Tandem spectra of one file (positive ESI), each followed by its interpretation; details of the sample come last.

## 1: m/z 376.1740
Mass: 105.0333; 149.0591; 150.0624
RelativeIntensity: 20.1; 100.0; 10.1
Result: Likely Triethylene glycol dibenzoate, O=C(OCCOCCOCCOC(=O)c1ccccc1)c1ccccc1 (C20H22O6, [M+NH4]+). Class: Benzene and substituted derivatives. A better scan would help confirm this. Estimated probability 0.90. Elutes at 6.0 min.
Possible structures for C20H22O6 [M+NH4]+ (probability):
- Triethylene glycol dibenzoate, O=C(OCCOCCOCCOC(=O)c1ccccc1)c1ccccc1 0.90
- none of these 0.10

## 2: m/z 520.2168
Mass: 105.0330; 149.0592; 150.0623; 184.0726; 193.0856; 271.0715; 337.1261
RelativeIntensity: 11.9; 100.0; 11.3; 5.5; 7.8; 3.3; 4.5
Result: C26H34NO10+; most likely C26H30O10 as [M+NH4]+. No structure assigned. Class: Benzene and substituted derivatives. A better scan would help confirm this. Estimated probability 0.90. Elutes at 6.2 min.
Possible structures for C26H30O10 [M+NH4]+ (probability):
- O=C(CCC(=O)OCCOCCOC(=O)c1ccccc1)OCCOCCOC(=O)c1ccccc1 (in silico) 0.21
- none of these 0.79

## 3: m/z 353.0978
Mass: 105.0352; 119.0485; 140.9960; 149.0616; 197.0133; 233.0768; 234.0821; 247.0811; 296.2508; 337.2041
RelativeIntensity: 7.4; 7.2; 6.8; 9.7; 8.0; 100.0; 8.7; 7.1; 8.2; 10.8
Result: C18H18NaO6+; most likely C18H18O6 as [M+Na]+. No structure assigned. A better scan would help confirm this. Estimated probability 0.83. Elutes at 6.2 min.
Possible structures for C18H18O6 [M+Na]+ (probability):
- O=C(OCCOCCOC(=O)c1ccccc1O)c1ccccc1 (in silico) 0.18
- none of these 0.82

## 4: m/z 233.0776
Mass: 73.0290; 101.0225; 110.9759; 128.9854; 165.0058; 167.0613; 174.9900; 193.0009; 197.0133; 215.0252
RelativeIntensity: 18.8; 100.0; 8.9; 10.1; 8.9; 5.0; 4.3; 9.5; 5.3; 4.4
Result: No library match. Formula candidates: C8H13N2O6+ (49% of fragment height). Fragments with one fitting formula: 73.0290 C3H5O2+. Elutes at 6.3 min.

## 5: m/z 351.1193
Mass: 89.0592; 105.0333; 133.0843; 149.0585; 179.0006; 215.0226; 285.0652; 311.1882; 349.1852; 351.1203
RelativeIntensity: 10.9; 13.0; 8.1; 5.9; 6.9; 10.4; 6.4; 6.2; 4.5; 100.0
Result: Composition C21H19O5+; not identified further. A better scan would help confirm this. Elutes at 6.3 min.

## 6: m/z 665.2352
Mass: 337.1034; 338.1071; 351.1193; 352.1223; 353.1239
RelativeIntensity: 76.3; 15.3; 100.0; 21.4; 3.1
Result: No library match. Formula candidates: C39H37O10+ (100% of fragment height). Elutes at 6.4 min.

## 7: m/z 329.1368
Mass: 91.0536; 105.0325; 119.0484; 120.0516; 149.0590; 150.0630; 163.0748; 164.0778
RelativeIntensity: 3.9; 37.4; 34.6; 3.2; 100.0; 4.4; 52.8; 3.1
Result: [M+H]+ of C19H20O5; best candidate, uncertain: 2-(2-benzoyloxyethoxy)ethyl 4-methylbenzoate, Cc1ccc(C(=O)OCCOCCOC(=O)c2ccccc2)cc1. Class: Benzene and substituted derivatives. A better scan would help confirm this. Estimated probability 0.54. Elutes at 6.4 min.
Possible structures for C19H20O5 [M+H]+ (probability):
- 2-(2-benzoyloxyethoxy)ethyl 4-methylbenzoate, Cc1ccc(C(=O)OCCOCCOC(=O)c2ccccc2)cc1 0.54
- none of these 0.46

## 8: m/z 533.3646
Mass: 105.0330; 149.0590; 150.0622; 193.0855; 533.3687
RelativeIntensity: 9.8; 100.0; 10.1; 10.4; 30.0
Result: Best ion formula, uncertain: C26H54NaO9+. This ion alone may not settle the call. Estimated probability 0.59. Elutes at 6.4 min.

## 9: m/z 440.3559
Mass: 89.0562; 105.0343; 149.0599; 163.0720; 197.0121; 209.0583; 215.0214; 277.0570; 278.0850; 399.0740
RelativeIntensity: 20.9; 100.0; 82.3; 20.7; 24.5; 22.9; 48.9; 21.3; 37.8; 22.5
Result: Best ion formula, uncertain: C22H50NO7+. A better scan would help confirm this. Elutes at 6.4 min.

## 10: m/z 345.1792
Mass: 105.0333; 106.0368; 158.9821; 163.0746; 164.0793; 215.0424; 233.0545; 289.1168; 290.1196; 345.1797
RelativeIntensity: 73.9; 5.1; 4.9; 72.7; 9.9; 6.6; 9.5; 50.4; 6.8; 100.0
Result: C15H31NaO5P+; most likely C15H31O5P as [M+Na]+. No structure assigned. Class: Organic phosphonic acids and derivatives. A better scan would help confirm this. Estimated probability 0.72. Elutes at 6.4 min.
Possible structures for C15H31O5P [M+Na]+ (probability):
- butyl 3-dibutoxyphosphorylpropanoate, CCCCOC(=O)CCP(=O)(OCCCC)OCCCC 0.33
- butyl 2-dibutoxyphosphorylpropanoate, CCCCOC(=O)C(C)P(=O)(OCCCC)OCCCC 0.05
- none of these 0.62

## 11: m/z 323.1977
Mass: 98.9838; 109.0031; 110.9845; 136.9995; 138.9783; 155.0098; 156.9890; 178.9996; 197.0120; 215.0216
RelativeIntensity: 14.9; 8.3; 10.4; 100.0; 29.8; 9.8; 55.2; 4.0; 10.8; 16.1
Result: Assigned ions: 138.9783 C2H4O5P+, 136.9995 C3H6O4P+, 110.9845 CH4O4P+, 98.9838 H4O4P+. C15H32O5P+; most likely C15H31O5P as [M+H]+. No structure assigned. Class: Organic phosphonic acids and derivatives. Estimated probability 0.71. Elutes at 6.5 min.
Possible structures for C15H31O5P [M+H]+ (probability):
- butyl 3-dibutoxyphosphorylpropanoate, CCCCOC(=O)CCP(=O)(OCCCC)OCCCC 0.35
- butyl 2-dibutoxyphosphorylpropanoate, CCCCOC(=O)C(C)P(=O)(OCCCC)OCCCC 0.07
- none of these 0.58

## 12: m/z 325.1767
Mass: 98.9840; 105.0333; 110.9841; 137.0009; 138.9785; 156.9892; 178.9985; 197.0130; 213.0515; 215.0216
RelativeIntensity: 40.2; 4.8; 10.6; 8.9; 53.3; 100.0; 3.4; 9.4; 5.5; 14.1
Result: Assigned ions: 213.0515 C6H14O6P+, 156.9892 C2H6O6P+, 138.9785 C2H4O5P+, 137.0009 C3H6O4P+, 110.9841 CH4O4P+, 98.9840 H4O4P+. C14H30O6P+; most likely C14H29O6P as [M+H]+. No structure assigned. Estimated probability 0.76. Elutes at 6.5 min.
Possible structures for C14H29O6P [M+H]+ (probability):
- CCCCOC(=O)COP(=O)(OCCCC)OCCCC (in silico) 0.10
- none of these 0.90

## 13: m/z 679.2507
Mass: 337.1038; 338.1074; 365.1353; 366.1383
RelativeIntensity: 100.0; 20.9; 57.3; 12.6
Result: Best ion formula, uncertain: C38H40NaO10+. This ion alone may not settle the call. Estimated probability 0.69. Elutes at 6.6 min.

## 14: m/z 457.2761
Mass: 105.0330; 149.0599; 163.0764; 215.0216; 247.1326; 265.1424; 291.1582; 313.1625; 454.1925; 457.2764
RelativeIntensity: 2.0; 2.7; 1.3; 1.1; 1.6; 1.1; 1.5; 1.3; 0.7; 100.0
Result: C22H42NaO8+; most likely C22H42O8 as [M+Na]+. No structure assigned. A better scan would help confirm this. Estimated probability 0.71. Elutes at 6.6 min.
Possible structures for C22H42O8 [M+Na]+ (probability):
- Bis[2-(2-butoxyethoxy)ethyl] hexandioate, CCCCOCCOCCOC(=O)CCCCC(=O)OCCOCCOCCCC 0.23
- bis[2-(2-butoxyethoxy)ethyl] 3-methylpentanedioate, CCCCOCCOCCOC(=O)CC(C)CC(=O)OCCOCCOCCCC 0.03
- bis[2-(2-butoxyethoxy)ethyl] 2,3-dimethylbutanedioate, CCCCOCCOCCOC(=O)C(C)C(C)C(=O)OCCOCCOCCCC 0.03
- none of these 0.71

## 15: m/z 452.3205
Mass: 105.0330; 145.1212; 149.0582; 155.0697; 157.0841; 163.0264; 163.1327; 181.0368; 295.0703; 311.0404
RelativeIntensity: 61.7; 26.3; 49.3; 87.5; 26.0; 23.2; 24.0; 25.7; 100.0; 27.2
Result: Composition C22H46NO8+; not identified further. Elutes at 6.7 min.

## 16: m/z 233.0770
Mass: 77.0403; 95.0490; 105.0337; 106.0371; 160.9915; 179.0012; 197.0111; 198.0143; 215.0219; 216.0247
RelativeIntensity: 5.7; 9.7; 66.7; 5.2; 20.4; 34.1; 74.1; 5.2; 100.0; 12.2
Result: Composition C11H14NaO4+; not identified further. This ion alone may not settle the call. Much of the strong signal is not assigned to this ion. Elutes at 6.7 min.

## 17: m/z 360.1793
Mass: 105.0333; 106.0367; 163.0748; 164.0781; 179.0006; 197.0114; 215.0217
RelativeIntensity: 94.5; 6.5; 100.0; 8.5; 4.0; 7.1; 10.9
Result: Fragments: 163.0748 C10H11O2+, 105.0333 C7H5O+. [M+NH4]+ of C20H22O5; best candidate, uncertain: Di(propylene glycol) dibenzoate, CC(COCC(C)OC(=O)c1ccccc1)OC(=O)c1ccccc1. Class: Benzene and substituted derivatives. Estimated probability 0.62. Elutes at 6.7 min.
Possible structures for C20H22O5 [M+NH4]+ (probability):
- Di(propylene glycol) dibenzoate, CC(COCC(C)OC(=O)c1ccccc1)OC(=O)c1ccccc1 0.62
- 2-(2-benzoyloxypropoxy)propyl benzoate, CC(COC(=O)c1ccccc1)OCC(C)OC(=O)c1ccccc1 0.14
- 2-(1-benzoyloxypropan-2-yloxy)propyl benzoate, CC(COC(=O)c1ccccc1)OC(C)COC(=O)c1ccccc1 0.06
- 3-(3-benzoyloxypropoxy)propyl benzoate, O=C(OCCCOCCCOC(=O)c1ccccc1)c1ccccc1 0.04
- none of these 0.14

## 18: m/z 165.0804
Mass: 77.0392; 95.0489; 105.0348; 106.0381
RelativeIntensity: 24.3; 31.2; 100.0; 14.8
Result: Best ion formula, uncertain: C10H11O2+. The selected precursor is its M+2 isotope peak. Estimated probability 0.71. Elutes at 6.8 min.

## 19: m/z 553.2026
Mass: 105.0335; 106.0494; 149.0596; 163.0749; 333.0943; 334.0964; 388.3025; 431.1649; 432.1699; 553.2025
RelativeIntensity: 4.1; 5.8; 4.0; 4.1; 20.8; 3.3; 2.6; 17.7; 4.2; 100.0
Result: Fragments: 431.1649 C21H28NaO8+, 105.0335 C7H5O+. C28H34NaO10+; most likely C28H34O10 as [M+Na]+. No structure assigned. Estimated probability 0.74. Elutes at 6.8 min.
Possible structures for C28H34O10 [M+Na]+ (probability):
- bis[2-(2-benzoyloxyethoxy)ethyl] hexanedioate, O=C(CCCCC(=O)OCCOCCOC(=O)c1ccccc1)OCCOCCOC(=O)c1ccccc1 0.07
- O=C(CCC(=O)OCCOCCOC(=O)c1ccccc1)OCCCOCCCOC(=O)c1ccccc1 (in silico) 0.04
- none of these 0.89

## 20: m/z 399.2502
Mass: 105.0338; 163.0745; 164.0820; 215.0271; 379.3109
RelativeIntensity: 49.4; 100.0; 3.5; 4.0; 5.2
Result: [M+H]+ of C18H39O7P; best candidate, uncertain: Tri(butoxyethyl)phosphate, CCCCOCCOP(=O)(OCCOCCCC)OCCOCCCC. A better scan would help confirm this. Estimated probability 0.69. Elutes at 6.8 min.
Possible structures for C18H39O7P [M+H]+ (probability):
- Tri(butoxyethyl)phosphate, CCCCOCCOP(=O)(OCCOCCCC)OCCOCCCC 0.74
- tris[1-(2-methylpropoxy)ethyl] phosphate, CC(C)COC(C)OP(=O)(OC(C)OCC(C)C)OC(C)OCC(C)C 0.03
- tris[2-(2-methylpropoxy)ethyl] phosphate, CC(C)COCCOP(=O)(OCCOCC(C)C)OCCOCC(C)C 0.03
- none of these 0.20

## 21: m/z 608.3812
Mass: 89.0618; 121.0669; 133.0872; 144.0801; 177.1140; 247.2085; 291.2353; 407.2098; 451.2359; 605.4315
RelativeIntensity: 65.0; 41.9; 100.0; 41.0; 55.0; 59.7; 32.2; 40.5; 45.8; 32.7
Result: Best ion formula, uncertain: C26H58NO14+. A better scan would help confirm this. Estimated probability 0.71. Elutes at 6.9 min.

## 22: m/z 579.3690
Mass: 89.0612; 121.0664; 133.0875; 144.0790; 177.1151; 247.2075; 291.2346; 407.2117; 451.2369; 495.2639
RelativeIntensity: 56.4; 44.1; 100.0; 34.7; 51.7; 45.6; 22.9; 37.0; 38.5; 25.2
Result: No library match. Formula: undetermined. Fragments with one fitting formula: 89.0612 C4H9O2+. Possible markers: 89.0612 (polyethylene glycol unit). Elutes at 6.9 min.

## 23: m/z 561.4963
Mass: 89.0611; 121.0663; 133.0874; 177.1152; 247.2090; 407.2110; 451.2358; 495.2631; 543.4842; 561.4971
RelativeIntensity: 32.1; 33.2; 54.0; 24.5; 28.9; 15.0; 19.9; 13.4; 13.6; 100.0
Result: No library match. Formula: undetermined. Losses from the precursor: H2O to 543.4842. Fragments with one fitting formula: 89.0611 C4H9O2+. Possible markers: 89.0611 (polyethylene glycol unit). Elutes at 6.9 min.

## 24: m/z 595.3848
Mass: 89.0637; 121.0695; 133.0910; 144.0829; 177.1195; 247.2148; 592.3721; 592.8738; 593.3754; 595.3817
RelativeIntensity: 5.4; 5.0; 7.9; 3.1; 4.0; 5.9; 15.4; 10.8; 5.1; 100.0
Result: Best ion formula, uncertain: C31H56NaO9+. A better scan would help confirm this. Elutes at 7.0 min.

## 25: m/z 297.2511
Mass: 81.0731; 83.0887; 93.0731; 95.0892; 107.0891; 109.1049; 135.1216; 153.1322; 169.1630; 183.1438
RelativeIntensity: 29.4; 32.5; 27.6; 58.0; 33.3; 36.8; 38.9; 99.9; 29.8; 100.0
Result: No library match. Formula: undetermined. Elutes at 7.1 min.

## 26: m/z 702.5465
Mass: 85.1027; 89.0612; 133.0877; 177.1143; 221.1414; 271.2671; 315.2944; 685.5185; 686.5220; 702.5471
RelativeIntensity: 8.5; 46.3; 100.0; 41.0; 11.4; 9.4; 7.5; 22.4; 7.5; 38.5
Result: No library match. Formula: undetermined. Losses from the precursor: NH3 to 685.5185. Fragments with one fitting formula: 89.0612 C4H9O2+, 85.1027 C6H13+. Possible markers: 89.0612 (polyethylene glycol unit). Elutes at 7.3 min.

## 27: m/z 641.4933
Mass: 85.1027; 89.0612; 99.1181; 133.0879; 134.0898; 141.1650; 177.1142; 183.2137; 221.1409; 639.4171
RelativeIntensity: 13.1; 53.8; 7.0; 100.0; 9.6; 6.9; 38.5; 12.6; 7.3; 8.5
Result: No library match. Formula: undetermined. Fragments with one fitting formula: 99.1181 C7H15+, 89.0612 C4H9O2+, 85.1027 C6H13+. Possible markers: 89.0612 (polyethylene glycol unit). Elutes at 7.3 min.

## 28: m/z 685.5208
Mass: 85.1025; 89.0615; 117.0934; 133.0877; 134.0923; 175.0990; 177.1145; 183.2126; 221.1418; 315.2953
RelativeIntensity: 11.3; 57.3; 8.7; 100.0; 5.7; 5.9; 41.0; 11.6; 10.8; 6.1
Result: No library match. Formula: undetermined. Fragments with one fitting formula: 89.0615 C4H9O2+, 85.1025 C6H13+. Possible markers: 89.0615 (polyethylene glycol unit). Elutes at 7.4 min.

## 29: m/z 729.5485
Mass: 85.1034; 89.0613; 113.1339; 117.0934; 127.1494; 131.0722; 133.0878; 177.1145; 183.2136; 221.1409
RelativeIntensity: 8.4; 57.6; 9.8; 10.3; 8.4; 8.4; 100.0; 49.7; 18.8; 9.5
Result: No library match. Formula: undetermined. Fragments with one fitting formula: 127.1494 C9H19+, 113.1339 C8H17+, 89.0613 C4H9O2+. Possible markers: 89.0613 (polyethylene glycol unit). Elutes at 7.4 min.

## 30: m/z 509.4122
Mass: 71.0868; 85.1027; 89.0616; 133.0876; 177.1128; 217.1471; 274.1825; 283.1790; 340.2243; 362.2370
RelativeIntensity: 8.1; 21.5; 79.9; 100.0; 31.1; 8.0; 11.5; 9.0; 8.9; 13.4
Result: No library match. Formula: undetermined. Fragments with one fitting formula: 89.0616 C4H9O2+, 85.1027 C6H13+, 71.0868 C5H11+. Possible markers: 89.0616 (polyethylene glycol unit). Elutes at 7.4 min.

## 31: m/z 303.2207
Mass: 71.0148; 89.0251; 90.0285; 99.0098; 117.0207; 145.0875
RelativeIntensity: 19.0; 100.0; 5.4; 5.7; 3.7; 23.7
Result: C16H31O5+; most likely C16H30O5 as [M+H]+. No structure assigned. A better scan would help confirm this. Estimated probability 0.84. Elutes at 7.4 min.
Possible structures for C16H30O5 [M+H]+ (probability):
- dibutyl 2-butoxybutanedioate, CCCCOC(=O)CC(OCCCC)C(=O)OCCCC 0.47
- bis(2-methylpropyl) 2-(2-methylpropoxy)butanedioate, CC(C)COC(=O)CC(OCC(C)C)C(=O)OCC(C)C 0.08
- none of these 0.45

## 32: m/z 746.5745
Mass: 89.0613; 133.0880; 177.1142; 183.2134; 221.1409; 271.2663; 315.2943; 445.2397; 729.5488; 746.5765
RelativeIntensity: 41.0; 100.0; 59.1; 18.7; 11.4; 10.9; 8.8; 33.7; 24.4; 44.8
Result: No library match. Formula: undetermined. Losses from the precursor: NH3 to 729.5488. Fragments with one fitting formula: 89.0613 C4H9O2+. Possible markers: 89.0613 (polyethylene glycol unit). Elutes at 7.4 min.

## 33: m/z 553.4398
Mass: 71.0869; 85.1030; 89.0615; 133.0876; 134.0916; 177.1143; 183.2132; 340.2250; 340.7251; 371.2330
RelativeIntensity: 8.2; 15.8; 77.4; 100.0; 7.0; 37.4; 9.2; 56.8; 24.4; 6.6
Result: Best ion formula, uncertain: C28H61N2O8+. This ion alone may not settle the call. Estimated probability 0.81. Elutes at 7.5 min.

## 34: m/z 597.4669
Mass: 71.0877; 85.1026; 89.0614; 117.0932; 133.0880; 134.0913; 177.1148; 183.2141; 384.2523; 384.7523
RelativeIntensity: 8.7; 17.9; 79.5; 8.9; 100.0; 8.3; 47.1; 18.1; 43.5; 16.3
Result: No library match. Formula: undetermined. Fragments with one fitting formula: 89.0614 C4H9O2+, 85.1026 C6H13+. Possible markers: 89.0614 (polyethylene glycol unit). Elutes at 7.5 min.

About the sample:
Source: Homo sapiens
MS platform: maXis
Preparation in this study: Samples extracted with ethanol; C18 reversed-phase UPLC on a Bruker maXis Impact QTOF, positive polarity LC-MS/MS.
Material: oral cavity swab
Method: C18 RP-UPLC maXis Impact positive mode
Clinical group: healthy late preterm infant
MassIVE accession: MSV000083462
